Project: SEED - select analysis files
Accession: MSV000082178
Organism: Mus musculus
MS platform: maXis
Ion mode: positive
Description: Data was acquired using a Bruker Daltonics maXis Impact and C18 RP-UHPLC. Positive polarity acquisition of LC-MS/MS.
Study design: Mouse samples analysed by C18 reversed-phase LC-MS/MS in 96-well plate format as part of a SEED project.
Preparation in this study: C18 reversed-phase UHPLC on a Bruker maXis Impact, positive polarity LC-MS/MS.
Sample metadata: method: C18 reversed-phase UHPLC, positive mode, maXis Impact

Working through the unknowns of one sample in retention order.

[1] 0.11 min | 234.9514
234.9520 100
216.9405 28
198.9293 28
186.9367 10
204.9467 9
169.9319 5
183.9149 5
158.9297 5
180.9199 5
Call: Reads as inorganic or metal-containing ion.

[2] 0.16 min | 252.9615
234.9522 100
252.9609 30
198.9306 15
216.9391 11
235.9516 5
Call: Reads as inorganic or metal-containing ion.

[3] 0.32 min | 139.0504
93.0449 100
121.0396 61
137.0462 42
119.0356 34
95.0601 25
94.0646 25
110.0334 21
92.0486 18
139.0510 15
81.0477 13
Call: [M+H]+ of C6H6N2O2, probably Urocanic acid, O=C(O)C=Cc1cnc[nH]1. Class: Azoles.
Peak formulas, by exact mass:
  93.0449 C5H5N2+ (loss of CH2O2)
  95.0601 C5H7N2+ (loss of CO2)
  121.0396 C6H5N2O+ (loss of H2O)
Possible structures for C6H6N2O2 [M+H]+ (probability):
  Urocanic acid, O=C(O)C=Cc1cnc[nH]1: 81%
  2-(1H-pyrimidin-6-ylidene)acetic acid, O=C(O)C=C1C=CN=CN1: 6%
  not listed: 13%

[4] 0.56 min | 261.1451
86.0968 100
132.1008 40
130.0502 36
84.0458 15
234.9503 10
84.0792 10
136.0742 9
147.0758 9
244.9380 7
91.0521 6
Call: Ion C11H21N2O5+, likely [M+H]+ of C11H20N2O5; structure open. This scan alone may not settle the call.
Peak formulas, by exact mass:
  86.0968 C5H12N+ (loss of C6H9NO5)
  130.0502 C5H8NO3+ (loss of C6H13NO2)
  147.0758 C5H11N2O3+ (loss of C6H10O2)
Possible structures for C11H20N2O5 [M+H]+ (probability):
  Leu-Glu, CC(C)CC(N)C(=O)NC(CCC(=O)O)C(=O)O: 9%
  Isoleucylglutamate, CCC(C)C(N)C(=O)NC(CCC(=O)O)C(=O)O: 4%
  not listed: 87%

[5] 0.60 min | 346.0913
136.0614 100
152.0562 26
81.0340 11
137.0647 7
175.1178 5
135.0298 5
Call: Tentatively COP(=O)(O)OC1CC(n2cnc3c(N)ncnc32)OC1CO or a related isomer (C11H16N5O6P, [M+H]+).
Peak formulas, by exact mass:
  81.0340 C5H5O+
Possible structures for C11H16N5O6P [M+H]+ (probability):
  COP(=O)(O)OC1CC(n2cnc3c(N)ncnc32)OC1CO: 41%
  COP(=O)(O)OCC1OC(n2cnc3c(N)ncnc32)CC1O: 6%
  not listed: 53%

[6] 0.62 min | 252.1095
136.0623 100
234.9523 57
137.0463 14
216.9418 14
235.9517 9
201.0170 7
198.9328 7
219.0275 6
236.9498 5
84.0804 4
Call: [M+H]+ of C10H13N5O3; best candidate, uncertain: Deoxyadenosine, Nc1ncnc2c1ncn2C1CC(O)C(CO)O1.
Peak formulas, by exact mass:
  84.0804 C5H10N+ (loss of C5H4N4O3)
  136.0623 C5H6N5+ (loss of C5H8O3)
  137.0463 C5H5N4O+ (loss of C5H9NO2)
Possible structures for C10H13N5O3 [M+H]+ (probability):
  Deoxyadenosine, Nc1ncnc2c1ncn2C1CC(O)C(CO)O1: 62%
  cordycepin, Nc1ncnc2c1ncn2C1OC(CO)CC1O: 5%
  5'-deoxyadenosine, CC1OC(n2cnc3c(N)ncnc32)C(O)C1O: 4%
  not listed: 29%

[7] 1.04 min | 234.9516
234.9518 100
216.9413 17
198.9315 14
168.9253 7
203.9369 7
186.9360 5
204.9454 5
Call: Reads as inorganic or metal-containing ion.

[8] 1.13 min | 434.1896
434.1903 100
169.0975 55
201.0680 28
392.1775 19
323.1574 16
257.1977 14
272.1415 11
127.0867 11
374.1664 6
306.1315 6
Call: Ion C17H32N5O4S2+, likely [M+H]+ of C17H31N5O4S2; structure open. This scan alone may not settle the call.
Peak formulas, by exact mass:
  127.0867 C6H11N2O+
  169.0975 C8H13N2O2+
  257.1977 C12H25N4O2+ (loss of C5H7NO2S2)
  272.1415 C12H22N3O2S+ (loss of C5H10N2O2S)
  306.1315 C12H24N3O2S2+ (loss of C5H8N2O2)
  323.1574 C12H27N4O2S2+ (loss of C5H5NO2)
  374.1664 C15H28N5O2S2+ (loss of C2H4O2)
  392.1775 C15H30N5O3S2+ (loss of C2H2O)
  434.1903 C17H32N5O4S2+ precursor

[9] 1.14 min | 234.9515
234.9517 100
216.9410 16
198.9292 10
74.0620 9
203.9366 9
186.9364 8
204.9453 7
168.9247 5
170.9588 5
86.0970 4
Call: Reads as inorganic or metal-containing ion.

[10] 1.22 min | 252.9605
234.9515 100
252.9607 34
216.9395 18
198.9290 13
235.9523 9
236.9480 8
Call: Reads as inorganic or metal-containing ion.

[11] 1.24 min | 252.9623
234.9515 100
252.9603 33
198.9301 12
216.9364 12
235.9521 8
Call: Reads as inorganic or metal-containing ion.

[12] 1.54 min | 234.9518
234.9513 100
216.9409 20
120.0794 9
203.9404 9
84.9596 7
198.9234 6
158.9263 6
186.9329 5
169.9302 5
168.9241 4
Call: Reads as inorganic or metal-containing ion. This scan alone may not settle the call.

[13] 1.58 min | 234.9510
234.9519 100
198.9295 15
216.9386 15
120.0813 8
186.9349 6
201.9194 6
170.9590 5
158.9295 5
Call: Reads as inorganic or metal-containing ion.

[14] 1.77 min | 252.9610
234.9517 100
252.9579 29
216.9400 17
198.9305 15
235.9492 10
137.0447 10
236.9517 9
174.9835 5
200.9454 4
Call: Reads as inorganic or metal-containing ion.

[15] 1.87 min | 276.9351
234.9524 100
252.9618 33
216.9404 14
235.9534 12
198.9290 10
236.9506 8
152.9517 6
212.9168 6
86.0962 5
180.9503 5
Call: Reads as inorganic or metal-containing ion.

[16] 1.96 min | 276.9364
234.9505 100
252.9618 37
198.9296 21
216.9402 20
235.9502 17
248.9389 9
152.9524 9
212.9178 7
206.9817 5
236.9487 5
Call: Reads as inorganic or metal-containing ion.

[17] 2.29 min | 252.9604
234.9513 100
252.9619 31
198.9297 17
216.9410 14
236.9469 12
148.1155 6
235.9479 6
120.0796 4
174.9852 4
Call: Reads as inorganic or metal-containing ion.

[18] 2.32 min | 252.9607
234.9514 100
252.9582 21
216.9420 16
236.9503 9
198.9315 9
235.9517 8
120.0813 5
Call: Reads as inorganic or metal-containing ion.

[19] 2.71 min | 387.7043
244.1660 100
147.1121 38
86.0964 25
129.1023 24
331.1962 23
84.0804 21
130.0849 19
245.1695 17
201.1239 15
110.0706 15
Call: Fragments with one fitting formula: 147.1121 C6H15N2O2+, 110.0706 C5H8N3+, 86.0964 C5H12N+, 84.0804 C5H10N+. Possible markers: 84.0804 (lysine or pipecolate immonium).

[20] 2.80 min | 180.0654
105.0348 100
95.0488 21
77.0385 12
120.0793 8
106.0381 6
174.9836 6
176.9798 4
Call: The ion is C9H10NO3+.

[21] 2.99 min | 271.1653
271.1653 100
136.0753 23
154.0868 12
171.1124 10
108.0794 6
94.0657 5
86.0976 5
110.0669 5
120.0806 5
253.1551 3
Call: Ion C13H23N2O4+, likely [M+H]+ of C13H22N2O4; structure open. This scan alone may not settle the call.
Peak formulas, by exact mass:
  94.0657 C6H8N+ (loss of C7H15NO4)
  120.0806 C8H10N+ (loss of C5H13NO4)
  136.0753 C8H10NO+ (loss of C5H13NO3)
  154.0868 C8H12NO2+ (loss of C5H11NO2)
  171.1124 C8H15N2O2+ (loss of C5H8O2)
  253.1551 C13H21N2O3+ (loss of H2O)
  271.1653 C13H23N2O4+ precursor

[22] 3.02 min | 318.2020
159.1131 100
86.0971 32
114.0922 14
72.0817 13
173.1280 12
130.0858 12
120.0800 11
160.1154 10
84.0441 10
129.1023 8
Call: Ion C14H28N3O5+, likely [M+H]+ of C14H27N3O5; structure open. This scan alone may not settle the call.
Peak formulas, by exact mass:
  72.0817 C4H10N+
  84.0441 C4H6NO+
  86.0971 C5H12N+
  114.0922 C6H12NO+
  120.0800 C8H10N+ (loss of C6H18N2O5)
  129.1023 C6H13N2O+ (loss of C8H15NO4)
  130.0858 C6H12NO2+ (loss of C8H16N2O3)
  159.1131 C7H15N2O2+ (loss of C7H13NO3)
  173.1280 C8H17N2O2+ (loss of C6H11NO3)
Possible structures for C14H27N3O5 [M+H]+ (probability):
  Ser-Val-Leu, CC(C)CC(NC(=O)C(NC(=O)C(N)CO)C(C)C)C(=O)O: 6%
  Ser-Val-Ile, CCC(C)C(NC(=O)C(NC(=O)C(N)CO)C(C)C)C(=O)O: 4%
  Ser-Leu-Val, CC(C)CC(NC(=O)C(N)CO)C(=O)NC(C(=O)O)C(C)C: 3%
  not listed: 87%

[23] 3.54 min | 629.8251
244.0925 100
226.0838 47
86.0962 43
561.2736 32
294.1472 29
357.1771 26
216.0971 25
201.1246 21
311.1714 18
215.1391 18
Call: Fragments with one fitting formula: 86.0962 C5H12N+. Possible markers: 86.0962 (leucine or isoleucine immonium).

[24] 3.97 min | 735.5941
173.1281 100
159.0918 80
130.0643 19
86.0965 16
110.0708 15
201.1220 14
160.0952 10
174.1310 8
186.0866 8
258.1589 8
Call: Fragments with one fitting formula: 159.0918 C10H11N2+, 130.0643 C9H8N+, 110.0708 C5H8N3+, 86.0965 C5H12N+. Possible markers: 159.0918 (tryptophan immonium), 130.0643 (indole methylene), 110.0708 (histidine immonium).

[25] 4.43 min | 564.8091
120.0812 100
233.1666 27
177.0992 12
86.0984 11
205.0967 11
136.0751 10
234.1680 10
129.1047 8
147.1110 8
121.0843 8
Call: Fragments with one fitting formula: 120.0812 C8H10N+. Possible markers: 120.0812 (phenylalanine immonium).

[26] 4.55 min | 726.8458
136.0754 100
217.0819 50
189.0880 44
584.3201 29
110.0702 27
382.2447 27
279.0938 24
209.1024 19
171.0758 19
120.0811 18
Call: Fragments with one fitting formula: 171.0758 C7H11N2O3+, 120.0811 C8H10N+. Possible markers: 120.0811 (phenylalanine immonium).

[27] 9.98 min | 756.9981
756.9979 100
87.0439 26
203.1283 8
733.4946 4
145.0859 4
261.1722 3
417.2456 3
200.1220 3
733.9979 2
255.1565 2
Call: Fragments with one fitting formula: 87.0439 C4H7O2+.

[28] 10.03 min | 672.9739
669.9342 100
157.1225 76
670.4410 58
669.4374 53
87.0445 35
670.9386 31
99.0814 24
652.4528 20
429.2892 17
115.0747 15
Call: Fragments with one fitting formula: 99.0814 C6H11O+, 87.0445 C4H7O2+.

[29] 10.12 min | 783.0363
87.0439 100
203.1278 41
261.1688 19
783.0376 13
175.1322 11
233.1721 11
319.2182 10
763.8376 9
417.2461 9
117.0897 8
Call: Fragments with one fitting formula: 87.0439 C4H7O2+.

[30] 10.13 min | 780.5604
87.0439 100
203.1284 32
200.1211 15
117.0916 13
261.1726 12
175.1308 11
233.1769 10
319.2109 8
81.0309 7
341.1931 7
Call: Fragments with one fitting formula: 117.0916 C6H13O2+, 87.0439 C4H7O2+.

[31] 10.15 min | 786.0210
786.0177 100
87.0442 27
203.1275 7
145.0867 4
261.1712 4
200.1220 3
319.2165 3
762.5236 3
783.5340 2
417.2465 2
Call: Fragments with one fitting formula: 145.0867 C7H13O3+, 87.0442 C4H7O2+.

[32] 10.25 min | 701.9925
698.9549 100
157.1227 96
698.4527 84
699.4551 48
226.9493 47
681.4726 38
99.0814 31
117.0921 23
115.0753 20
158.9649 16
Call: Fragments with one fitting formula: 157.1227 C9H17O2+, 99.0814 C6H11O+.

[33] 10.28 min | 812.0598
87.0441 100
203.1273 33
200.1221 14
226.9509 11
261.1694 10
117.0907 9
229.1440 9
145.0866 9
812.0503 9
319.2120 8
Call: Fragments with one fitting formula: 145.0866 C7H13O3+, 87.0441 C4H7O2+.

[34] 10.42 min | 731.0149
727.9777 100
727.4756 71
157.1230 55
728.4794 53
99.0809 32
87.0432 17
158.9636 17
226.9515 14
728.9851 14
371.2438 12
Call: Fragments with one fitting formula: 157.1230 C9H17O2+, 99.0809 C6H11O+, 87.0432 C4H7O2+.
